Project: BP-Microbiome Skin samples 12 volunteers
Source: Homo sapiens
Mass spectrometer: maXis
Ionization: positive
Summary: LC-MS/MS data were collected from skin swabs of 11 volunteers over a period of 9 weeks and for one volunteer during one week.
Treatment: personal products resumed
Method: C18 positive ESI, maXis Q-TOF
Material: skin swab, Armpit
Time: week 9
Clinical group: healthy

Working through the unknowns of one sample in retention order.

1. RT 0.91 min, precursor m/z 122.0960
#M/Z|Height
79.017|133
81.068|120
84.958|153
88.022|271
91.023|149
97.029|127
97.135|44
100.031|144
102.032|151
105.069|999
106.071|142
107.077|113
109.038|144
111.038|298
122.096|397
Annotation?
Ion formula C8H12N+; adduct and structure open. Some main peaks are unassigned, so the spectrum may be mixed.

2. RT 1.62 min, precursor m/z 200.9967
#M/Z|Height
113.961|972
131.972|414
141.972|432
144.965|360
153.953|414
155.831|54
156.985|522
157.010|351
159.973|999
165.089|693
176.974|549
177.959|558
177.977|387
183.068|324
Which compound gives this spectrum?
Ion formula probably C6H5N2O4S+. This ion alone may not settle the call. Some main peaks are unassigned, so the spectrum may be mixed.

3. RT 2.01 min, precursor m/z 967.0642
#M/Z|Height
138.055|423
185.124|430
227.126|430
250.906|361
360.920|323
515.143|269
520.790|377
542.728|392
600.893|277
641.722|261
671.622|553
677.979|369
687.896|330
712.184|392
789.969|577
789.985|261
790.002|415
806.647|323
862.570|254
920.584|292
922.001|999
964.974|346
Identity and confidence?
Mass differences fit C2H7N to 922.001.

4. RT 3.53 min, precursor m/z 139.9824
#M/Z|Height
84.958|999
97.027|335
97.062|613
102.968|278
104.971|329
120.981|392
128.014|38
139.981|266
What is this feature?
Reads as inorganic or metal-containing ion. This scan alone may not settle the call. Confidence 0.70.

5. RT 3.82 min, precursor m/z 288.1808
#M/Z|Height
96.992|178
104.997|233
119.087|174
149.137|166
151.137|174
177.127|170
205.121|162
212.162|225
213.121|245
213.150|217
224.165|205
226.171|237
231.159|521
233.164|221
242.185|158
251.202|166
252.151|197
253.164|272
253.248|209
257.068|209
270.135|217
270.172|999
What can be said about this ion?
Ion formula probably C14H26NO5+. This scan alone may not settle the call.

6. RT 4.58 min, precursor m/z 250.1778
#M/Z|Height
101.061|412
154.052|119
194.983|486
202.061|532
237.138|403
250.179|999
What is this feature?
Ion formula probably C13H25NNaO2+. This ion alone may not settle the call.

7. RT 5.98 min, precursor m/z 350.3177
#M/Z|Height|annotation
95.060|255|C5H7N2+
95.083|38|
101.061|139|
112.086|162|C5H10N3+
113.088|194|
149.133|159|C11H17+
169.194|168|C12H25+ loss of C9H15N3O
223.094|75|
223.132|75|
223.159|78|
223.218|72|C14H27N2+ loss of C7H13NO
233.294|165|
253.214|999|
254.218|156|
254.265|133|
255.213|130|
303.200|188|
313.177|90|
332.202|180|
335.167|116|
348.216|101|
350.319|791|C21H40N3O+ precursor
What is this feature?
Ion formula C21H40N3O+; adduct and structure open. This scan alone may not settle the call. Confidence 0.91.
Chance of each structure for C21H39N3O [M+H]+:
  22% histamine-C16:0, CCCCCCCCCCCCCCCC(=O)NCCc1ncc[nH]1
  78% not listed

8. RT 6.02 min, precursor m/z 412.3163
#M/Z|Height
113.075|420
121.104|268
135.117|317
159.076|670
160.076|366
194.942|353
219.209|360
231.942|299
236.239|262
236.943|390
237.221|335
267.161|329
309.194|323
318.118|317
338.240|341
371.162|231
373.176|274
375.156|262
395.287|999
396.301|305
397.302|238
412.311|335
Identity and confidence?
Ion formula probably C22H42N3O4+.

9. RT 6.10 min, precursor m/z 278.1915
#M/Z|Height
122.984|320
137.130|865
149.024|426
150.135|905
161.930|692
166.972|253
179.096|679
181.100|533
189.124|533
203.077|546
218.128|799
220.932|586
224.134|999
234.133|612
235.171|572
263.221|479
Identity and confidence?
Ion formula probably C20H24N+. This scan alone may not settle the call. Some main peaks are unassigned, so the spectrum may be mixed.

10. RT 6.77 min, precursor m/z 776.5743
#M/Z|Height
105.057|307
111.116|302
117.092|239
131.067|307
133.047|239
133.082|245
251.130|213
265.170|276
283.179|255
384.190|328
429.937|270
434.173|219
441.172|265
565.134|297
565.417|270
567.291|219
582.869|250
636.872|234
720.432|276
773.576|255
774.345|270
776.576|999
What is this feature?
Ion formula probably C38H82NO14+. This scan alone may not settle the call. Some main peaks are unassigned, so the spectrum may be mixed.

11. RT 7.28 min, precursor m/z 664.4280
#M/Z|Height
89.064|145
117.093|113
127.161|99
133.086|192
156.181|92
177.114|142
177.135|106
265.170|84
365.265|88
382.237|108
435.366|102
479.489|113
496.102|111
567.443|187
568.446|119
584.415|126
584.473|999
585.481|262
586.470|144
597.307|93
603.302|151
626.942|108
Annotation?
Ion formula probably C30H66NO12S+. The call may need more than this one scan.

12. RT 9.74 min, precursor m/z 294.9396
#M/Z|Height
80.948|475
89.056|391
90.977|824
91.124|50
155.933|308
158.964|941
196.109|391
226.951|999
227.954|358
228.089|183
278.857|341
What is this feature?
Reads as inorganic or metal-containing ion. Confidence 0.80.
